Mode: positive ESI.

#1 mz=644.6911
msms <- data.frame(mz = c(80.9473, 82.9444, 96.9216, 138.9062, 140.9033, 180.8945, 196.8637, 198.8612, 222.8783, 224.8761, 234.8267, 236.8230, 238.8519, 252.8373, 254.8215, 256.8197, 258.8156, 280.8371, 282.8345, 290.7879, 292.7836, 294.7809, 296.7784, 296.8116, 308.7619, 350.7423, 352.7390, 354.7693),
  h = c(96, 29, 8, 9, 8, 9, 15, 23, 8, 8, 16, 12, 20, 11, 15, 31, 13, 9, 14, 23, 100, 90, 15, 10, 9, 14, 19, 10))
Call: Reads as inorganic or metal-containing ion. Estimated probability 0.65. Retention time: 0.6 min.

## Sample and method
Source given for the study: environmental samples
Acquired on: LTQ Orbitrap Elite
Sample: material: seawater or river water, PPL solid-phase extract
Project: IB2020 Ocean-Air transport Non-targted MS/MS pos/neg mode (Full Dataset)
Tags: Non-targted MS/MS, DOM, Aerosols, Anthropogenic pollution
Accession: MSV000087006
